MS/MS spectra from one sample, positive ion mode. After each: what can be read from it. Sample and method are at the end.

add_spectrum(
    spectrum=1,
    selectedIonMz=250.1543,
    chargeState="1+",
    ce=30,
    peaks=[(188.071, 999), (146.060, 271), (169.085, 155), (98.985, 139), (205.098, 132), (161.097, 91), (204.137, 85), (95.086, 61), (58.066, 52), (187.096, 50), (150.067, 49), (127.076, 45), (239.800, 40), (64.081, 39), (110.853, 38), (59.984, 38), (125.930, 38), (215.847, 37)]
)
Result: Ion C13H20N3O2+, likely [M+NH4]+ of C13H16N2O2; structure open. Much of the strong signal is not assigned to this ion. Observed at 313 s.

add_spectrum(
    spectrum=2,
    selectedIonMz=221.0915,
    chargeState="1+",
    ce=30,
    peaks=[(175.087, 999, "C10H11N2O+ (loss of CH2O2)"), (146.061, 266, "C9H8NO+ (loss of C2H5NO2)"), (158.061, 129, "C10H8NO+ (loss of CH5NO2)"), (161.096, 111), (90.056, 92, "C3H8NO2+ (loss of C8H5NO)"), (130.065, 79, "C9H8N+ (loss of C2H5NO3)"), (147.064, 74), (204.065, 67, "C11H10NO3+ (loss of NH3)"), (176.089, 52), (125.060, 47, "C7H9O2+ (loss of C4H4N2O)"), (115.075, 44), (97.065, 38), (58.066, 31), (202.108, 29), (111.081, 29), (193.157, 29), (57.071, 29), (143.035, 28), (180.024, 28), (157.076, 26), (178.124, 24), (184.096, 23), (148.075, 22), (64.897, 21)]
)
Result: [M+H]+ of C11H12N2O3; best candidate, uncertain: Oxindolylalanine, NC(CC1C(=O)Nc2ccccc21)C(=O)O. Confidence 0.53. Observed at 314 s.
Ranked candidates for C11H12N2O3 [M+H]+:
Oxindolylalanine, NC(CC1C(=O)Nc2ccccc21)C(=O)O, p=53%
5-hydroxy-l-tryptophan, NC(Cc1c[nH]c2ccc(O)cc12)C(=O)O, p=4%
none of these, p=43%

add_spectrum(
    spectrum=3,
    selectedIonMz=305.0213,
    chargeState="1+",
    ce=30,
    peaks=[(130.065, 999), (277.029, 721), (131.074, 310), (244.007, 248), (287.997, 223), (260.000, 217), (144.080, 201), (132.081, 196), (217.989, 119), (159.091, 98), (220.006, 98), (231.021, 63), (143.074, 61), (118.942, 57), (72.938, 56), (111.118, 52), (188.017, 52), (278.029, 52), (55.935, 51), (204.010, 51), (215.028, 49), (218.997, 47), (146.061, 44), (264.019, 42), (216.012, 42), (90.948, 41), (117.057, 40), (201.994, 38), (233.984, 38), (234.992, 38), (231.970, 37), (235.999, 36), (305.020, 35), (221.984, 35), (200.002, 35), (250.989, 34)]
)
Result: Precursor loses NH3 to 287.997, CO to 277.029, CH3NO to 260.000. Observed at 313 s.

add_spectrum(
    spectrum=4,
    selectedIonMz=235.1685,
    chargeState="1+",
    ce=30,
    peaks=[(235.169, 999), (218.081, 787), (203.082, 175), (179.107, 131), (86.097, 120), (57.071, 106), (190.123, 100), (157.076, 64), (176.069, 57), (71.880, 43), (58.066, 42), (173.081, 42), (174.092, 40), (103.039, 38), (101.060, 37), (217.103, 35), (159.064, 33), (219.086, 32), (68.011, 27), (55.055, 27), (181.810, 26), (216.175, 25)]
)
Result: Precursor loses C4H8 to 179.107. Fragments with one fitting formula: 86.097 C5H12N+, 57.071 C4H9+. Possible markers: 86.097 (leucine or isoleucine immonium). Observed at 313 s.

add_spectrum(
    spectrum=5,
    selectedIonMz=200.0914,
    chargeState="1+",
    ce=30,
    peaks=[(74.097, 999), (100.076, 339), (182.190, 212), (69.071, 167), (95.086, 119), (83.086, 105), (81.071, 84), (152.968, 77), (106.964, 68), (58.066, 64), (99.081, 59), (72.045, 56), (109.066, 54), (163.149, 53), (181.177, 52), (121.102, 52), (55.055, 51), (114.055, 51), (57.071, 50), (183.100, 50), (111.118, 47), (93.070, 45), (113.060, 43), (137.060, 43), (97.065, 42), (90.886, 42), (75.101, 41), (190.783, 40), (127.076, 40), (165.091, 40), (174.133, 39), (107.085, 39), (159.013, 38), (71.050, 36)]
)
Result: The ion is C9H14NO4+. Observed at 312 s.

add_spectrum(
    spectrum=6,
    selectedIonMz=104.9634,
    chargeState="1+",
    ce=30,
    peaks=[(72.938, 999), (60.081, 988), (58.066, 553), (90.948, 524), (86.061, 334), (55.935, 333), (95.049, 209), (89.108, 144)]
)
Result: Probably not a sample metabolite as such: iron adduct ion, FeCH5O2+. Confidence 0.97. Observed at 311 s.

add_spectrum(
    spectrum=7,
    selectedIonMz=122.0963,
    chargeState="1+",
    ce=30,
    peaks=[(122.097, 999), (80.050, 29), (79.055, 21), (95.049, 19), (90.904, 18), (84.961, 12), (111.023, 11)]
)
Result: Tentative composition C8H12N+. Observed at 311 s.

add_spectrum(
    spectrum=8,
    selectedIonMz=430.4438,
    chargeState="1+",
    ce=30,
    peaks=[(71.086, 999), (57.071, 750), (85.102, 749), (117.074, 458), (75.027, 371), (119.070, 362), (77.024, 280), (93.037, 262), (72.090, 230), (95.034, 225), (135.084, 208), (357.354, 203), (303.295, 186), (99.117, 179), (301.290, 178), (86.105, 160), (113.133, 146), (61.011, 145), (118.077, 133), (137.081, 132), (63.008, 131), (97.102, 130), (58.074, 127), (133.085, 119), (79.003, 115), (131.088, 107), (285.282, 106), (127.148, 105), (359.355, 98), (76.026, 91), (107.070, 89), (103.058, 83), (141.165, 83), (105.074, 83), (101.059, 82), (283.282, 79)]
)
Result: Fragments with one fitting formula: 141.165 C10H21+, 119.070 C5H11O3+, 113.133 C8H17+, 107.070 C4H11O3+, 99.117 C7H15+, 97.102 C7H13+, 85.102 C6H13+, 77.024 C2H5O3+. Observed at 316 s.

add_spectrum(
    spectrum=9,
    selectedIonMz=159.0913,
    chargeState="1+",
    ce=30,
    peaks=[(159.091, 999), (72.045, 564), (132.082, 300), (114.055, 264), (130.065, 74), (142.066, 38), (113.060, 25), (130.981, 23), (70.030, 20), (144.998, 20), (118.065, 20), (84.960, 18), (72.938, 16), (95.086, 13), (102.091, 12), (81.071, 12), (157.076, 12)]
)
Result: Tentative composition C10H11N2+. Observed at 313 s.

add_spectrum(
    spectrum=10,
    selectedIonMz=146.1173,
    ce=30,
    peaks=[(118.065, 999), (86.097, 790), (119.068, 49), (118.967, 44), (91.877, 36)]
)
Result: The ion is C7H16NO2+. Observed at 315 s.

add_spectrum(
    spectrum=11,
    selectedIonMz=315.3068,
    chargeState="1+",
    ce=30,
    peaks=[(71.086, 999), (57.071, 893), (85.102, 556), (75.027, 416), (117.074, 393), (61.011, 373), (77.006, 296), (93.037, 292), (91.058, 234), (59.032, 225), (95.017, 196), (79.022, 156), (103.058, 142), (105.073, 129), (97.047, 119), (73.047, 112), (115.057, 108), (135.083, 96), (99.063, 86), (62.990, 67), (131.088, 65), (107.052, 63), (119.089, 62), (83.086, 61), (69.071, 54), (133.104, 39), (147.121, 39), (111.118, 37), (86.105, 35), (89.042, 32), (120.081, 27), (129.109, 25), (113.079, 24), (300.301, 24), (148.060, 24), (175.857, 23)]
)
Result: Fragments with one fitting formula: 85.102 C6H13+, 83.086 C6H11+, 71.086 C5H11+. Observed at 318 s.

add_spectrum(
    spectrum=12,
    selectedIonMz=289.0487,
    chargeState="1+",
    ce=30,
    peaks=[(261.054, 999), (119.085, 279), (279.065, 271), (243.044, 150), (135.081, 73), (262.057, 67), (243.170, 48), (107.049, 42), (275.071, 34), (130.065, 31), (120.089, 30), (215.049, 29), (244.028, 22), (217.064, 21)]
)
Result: Precursor loses CH2O2 to 243.044. Fragments with one fitting formula: 135.081 C9H11O+. Observed at 312 s.

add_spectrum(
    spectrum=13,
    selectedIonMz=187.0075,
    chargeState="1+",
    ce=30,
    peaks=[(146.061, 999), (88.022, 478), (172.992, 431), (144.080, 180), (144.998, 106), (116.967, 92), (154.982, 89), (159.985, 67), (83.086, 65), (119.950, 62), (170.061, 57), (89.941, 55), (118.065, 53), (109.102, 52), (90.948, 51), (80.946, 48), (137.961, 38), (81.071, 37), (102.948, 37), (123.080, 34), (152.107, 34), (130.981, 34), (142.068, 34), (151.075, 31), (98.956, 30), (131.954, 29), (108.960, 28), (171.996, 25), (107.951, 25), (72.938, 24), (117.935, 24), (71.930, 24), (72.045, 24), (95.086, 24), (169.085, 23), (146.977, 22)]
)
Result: Unknown. The spectrum may be mixed. Observed at 318 s.

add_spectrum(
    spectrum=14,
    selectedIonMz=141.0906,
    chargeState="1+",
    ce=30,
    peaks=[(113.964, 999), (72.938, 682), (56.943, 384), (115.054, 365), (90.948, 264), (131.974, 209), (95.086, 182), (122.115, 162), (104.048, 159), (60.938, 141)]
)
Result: Tentative composition C8H13O2+. Much of the strong signal is not assigned to this ion. Observed at 313 s.

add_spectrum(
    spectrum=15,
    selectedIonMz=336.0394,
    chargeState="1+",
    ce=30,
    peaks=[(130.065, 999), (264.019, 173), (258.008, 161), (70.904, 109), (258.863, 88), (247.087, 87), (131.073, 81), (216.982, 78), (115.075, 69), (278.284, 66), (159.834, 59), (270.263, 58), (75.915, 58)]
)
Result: Fragments with one fitting formula: 130.065 C9H8N+, 115.075 C6H11O2+. Possible markers: 130.065 (indole methylene). Tentative formulas, best first: C11H16NO7P2+ (score 0.29, explains 52%). Observed at 313 s.

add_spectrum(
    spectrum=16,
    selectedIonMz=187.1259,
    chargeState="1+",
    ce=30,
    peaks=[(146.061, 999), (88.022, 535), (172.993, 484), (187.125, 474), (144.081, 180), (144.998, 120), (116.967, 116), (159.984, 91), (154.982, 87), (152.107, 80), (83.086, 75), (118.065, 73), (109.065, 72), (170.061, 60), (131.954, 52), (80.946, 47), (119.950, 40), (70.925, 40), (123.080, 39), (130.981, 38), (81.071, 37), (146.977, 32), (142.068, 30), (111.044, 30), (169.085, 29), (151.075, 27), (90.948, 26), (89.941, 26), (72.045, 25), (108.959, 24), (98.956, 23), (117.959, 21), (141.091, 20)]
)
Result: Tentative composition C9H19N2S+. A better scan would help confirm this. Much of the strong signal is not assigned to this ion. Observed at 319 s.

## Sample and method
Organism: Homo sapiens
Mass spectrometer: Agilent 6545 QTOF
Sample metadata: extract: 80% methanol; material: breast cancer cells; strain: MDA-MB-231; genotype: control (empty vector); chromatography: Reversed phase; Agilent InfityLab Poroshell 120 SB-C18 (100 x 2.1mm, 2.7um)
Title: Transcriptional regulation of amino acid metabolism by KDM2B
